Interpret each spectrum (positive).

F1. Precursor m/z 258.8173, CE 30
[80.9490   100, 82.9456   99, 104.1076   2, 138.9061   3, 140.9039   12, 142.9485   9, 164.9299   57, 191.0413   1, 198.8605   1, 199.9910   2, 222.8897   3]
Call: Likely inorganic or metal-containing ion. Retention time: 1.2 min.

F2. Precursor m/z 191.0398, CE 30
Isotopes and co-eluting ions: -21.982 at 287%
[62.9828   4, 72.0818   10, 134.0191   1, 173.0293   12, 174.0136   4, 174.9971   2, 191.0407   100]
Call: Precursor loses NH3 to 174.0136, H2O to 173.0293. No formula scored well. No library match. Retention time: 1.2 min.

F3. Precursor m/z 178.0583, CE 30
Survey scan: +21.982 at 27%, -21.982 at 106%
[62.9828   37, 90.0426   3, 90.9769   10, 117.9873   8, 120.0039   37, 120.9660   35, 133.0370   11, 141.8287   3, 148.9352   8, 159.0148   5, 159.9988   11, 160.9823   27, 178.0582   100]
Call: Precursor loses CH3NO to 133.0370. The ion is C6H9N3NaO2+. Retention time: 1.2 min.

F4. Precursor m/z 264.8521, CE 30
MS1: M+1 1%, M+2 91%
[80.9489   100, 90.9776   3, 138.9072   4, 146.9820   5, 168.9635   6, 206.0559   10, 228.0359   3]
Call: Likely inorganic or metal-containing ion. Retention time: 1.2 min.

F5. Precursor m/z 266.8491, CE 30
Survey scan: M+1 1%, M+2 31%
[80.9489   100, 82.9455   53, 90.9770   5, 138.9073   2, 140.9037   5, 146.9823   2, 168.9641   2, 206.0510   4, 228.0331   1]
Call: Likely inorganic or metal-containing ion. Retention time: 1.2 min.

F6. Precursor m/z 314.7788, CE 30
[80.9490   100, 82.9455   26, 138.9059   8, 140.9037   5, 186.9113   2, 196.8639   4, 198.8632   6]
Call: Likely inorganic or metal-containing ion. Retention time: 1.2 min.

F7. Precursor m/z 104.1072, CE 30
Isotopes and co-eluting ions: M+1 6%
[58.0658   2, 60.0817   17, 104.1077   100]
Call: Tentative composition C5H14NO+. May be an in-source fragment. Retention time: 1.2 min.

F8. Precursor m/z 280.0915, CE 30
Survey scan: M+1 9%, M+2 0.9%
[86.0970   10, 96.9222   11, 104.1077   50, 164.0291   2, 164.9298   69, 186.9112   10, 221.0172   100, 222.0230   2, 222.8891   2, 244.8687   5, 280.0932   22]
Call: The ion is C8H20NNaO6P+. Another ion of the same compound would help confirm this. Retention time: 1.2 min.

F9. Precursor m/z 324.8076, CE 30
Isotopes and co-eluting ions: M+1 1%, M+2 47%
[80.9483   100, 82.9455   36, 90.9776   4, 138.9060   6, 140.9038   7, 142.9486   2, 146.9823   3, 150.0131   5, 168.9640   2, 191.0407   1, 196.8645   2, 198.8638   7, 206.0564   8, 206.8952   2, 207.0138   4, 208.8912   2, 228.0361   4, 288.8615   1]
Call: Likely inorganic or metal-containing ion. Retention time: 1.2 min.

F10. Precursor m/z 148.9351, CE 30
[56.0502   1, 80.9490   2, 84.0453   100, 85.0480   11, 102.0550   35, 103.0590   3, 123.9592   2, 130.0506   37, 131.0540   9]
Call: No formula scored well. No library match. Retention time: 1.2 min.

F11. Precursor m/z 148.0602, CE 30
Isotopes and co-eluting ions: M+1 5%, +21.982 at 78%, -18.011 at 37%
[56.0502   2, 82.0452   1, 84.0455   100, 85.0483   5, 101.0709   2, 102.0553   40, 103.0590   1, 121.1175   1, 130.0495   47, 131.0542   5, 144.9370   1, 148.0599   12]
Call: Precursor loses H2O to 130.0495, CH2O2 to 102.0553, CH2O2 + H2O to 84.0455. Fragment formulas: 130.0495 C5H8NO3+, 102.0553 C4H8NO2+, 84.0455 C4H6NO+. [M+H]+ of C5H9NO4, probably glutamic acid, NC(CCC(=O)O)C(=O)O. Likely class: Carboxylic acids and derivatives. Retention time: 1.2 min.
Ranked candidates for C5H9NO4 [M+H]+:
  0.81 glutamic acid, NC(CCC(=O)O)C(=O)O
  0.19 not listed

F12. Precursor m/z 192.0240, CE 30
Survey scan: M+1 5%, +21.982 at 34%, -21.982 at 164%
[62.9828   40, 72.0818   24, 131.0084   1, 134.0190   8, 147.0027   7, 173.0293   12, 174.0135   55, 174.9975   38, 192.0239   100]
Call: Precursor loses NH3 to 174.9975, H2O to 174.0135, CH3NO to 147.0027, C5H7NO3 to 62.9828. No formula scored well. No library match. Retention time: 1.2 min.

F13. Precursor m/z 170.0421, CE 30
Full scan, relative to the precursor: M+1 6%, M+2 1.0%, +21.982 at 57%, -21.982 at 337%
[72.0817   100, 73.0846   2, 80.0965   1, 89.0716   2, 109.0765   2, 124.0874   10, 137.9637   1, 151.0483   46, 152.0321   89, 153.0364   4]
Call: Precursor loses H2O to 152.0321. The ion is C5H9NNaO4+. Retention time: 1.2 min.

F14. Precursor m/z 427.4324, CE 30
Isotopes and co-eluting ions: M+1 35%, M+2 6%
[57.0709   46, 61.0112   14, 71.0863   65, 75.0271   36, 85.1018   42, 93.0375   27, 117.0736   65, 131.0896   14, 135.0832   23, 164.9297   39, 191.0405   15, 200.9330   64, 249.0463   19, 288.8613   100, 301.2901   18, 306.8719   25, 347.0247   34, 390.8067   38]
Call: Fragments with one fitting formula: 85.1018 C6H13+, 71.0863 C5H11+. No formula scored well. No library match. Retention time: 1.2 min.

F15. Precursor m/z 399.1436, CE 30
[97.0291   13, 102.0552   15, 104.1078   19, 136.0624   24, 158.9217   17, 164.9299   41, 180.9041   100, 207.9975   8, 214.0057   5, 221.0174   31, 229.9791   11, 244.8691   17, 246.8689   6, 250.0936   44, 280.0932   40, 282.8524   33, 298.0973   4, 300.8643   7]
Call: Fragment formulas: 280.0932 C12H14N3O5+, 250.0936 C10H12N5O3+, 136.0624 C5H6N5+. Tentative composition C15H23N6O5S+. Some main peaks are unassigned, so the spectrum may be mixed. The spectrum may be mixed. Retention time: 1.2 min.

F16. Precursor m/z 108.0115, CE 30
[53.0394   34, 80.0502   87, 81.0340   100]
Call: Tentative composition C2H6NO2S+. Another ion of the same compound would help confirm this. Retention time: 1.3 min.

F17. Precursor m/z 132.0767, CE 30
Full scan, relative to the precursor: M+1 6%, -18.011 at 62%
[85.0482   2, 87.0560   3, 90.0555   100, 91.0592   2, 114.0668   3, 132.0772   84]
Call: [M+H]+ of C4H9N3O2, probably Creatine, CN(CC(=O)O)C(=N)N. Likely class: Carboxylic acids and derivatives. Retention time: 1.3 min.
Ranked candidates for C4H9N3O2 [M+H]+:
  0.85 Creatine, CN(CC(=O)O)C(=N)N
  0.15 not listed

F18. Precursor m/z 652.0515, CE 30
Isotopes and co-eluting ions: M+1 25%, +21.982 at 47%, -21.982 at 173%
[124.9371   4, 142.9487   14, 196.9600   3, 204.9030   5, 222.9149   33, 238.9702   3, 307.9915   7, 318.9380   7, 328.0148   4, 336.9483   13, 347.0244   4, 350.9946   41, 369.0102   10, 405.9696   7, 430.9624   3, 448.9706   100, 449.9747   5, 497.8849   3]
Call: Likely inorganic or metal-containing ion. Retention time: 1.3 min.

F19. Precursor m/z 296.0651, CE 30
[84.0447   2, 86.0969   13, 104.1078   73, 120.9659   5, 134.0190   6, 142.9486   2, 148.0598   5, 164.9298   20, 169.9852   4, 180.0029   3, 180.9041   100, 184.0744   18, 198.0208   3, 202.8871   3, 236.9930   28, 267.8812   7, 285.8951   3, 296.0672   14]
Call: Precursor loses C3H9N to 236.9930. The ion is C8H20KNO6P+. Likely class: Glycerophospholipids. Another ion of the same compound would help confirm this. Retention time: 1.3 min.

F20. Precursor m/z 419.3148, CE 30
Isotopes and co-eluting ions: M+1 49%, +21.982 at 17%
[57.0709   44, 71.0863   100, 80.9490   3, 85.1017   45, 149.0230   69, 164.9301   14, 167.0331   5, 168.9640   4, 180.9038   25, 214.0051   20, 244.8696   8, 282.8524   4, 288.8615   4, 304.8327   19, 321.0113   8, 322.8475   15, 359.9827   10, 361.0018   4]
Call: C26H43O4+; most likely C26H42O4 as [M+H]+. No structure assigned. Likely class: Benzene and substituted derivatives. A better scan would help confirm this. Retention time: 1.3 min.
Ranked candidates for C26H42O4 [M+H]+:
  0.21 Maxacalcitol, C=C1C(=CC=C2CCCC3(C)C2CCC3C(C)OCCC(C)(C)O)CC(O)CC1O
  0.08 Diisononyl phthalate, CC(C)CCCCCCOC(=O)c1ccccc1C(=O)OCCCCCCC(C)C
  0.05 bis(4,5-dimethylheptyl) benzene-1,2-dicarboxylate, CCC(C)C(C)CCCOC(=O)c1ccccc1C(=O)OCCCC(C)C(C)CC
  0.04 Octyl decyl phthalate, CCCCCCCCCCOC(=O)c1ccccc1C(=O)OCCCCCCCC
  0.03 Bis(3,5,5-trimethylhexyl) phthalate, CC(CCOC(=O)c1ccccc1C(=O)OCCC(C)CC(C)(C)C)CC(C)(C)C
  0.59 not listed

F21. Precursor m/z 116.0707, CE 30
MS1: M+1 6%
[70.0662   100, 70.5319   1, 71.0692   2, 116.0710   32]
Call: Precursor loses CH2O2 to 70.0662. The ion is C5H10NO2+. May be an in-source fragment. Retention time: 1.3 min.

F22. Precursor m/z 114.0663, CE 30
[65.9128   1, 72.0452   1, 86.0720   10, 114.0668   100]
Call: Precursor loses CO to 86.0720. Assigned ions: 86.0720 C3H8N3+, 72.0452 C3H6NO+. Tentative composition C4H8N3O+. May be an in-source fragment. Retention time: 1.3 min.

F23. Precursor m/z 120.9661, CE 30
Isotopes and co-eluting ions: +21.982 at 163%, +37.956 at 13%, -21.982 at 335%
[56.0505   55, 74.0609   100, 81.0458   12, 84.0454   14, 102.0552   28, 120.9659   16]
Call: No formula scored well. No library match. Retention time: 1.3 min.

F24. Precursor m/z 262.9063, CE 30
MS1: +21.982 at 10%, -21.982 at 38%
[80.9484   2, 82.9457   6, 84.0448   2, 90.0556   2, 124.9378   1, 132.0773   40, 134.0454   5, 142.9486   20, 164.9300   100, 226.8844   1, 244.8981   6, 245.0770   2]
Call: Likely inorganic or metal-containing ion. Retention time: 1.3 min.

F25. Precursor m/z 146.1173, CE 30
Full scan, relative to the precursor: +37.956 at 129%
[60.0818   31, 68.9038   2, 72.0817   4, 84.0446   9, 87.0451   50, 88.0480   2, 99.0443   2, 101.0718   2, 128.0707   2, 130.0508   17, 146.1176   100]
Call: Precursor loses C3H9N to 87.0451. Tentative composition C7H16NO2+. This spectrum alone may not be enough to confirm it. Retention time: 1.3 min.

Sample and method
Organism: Homo sapiens
MS platform: Agilent 6545 QTOF
Material: breast cancer cells
Extract: 80% methanol
Genotype: control (empty vector)
Strain: MDA-MB-231
Sample: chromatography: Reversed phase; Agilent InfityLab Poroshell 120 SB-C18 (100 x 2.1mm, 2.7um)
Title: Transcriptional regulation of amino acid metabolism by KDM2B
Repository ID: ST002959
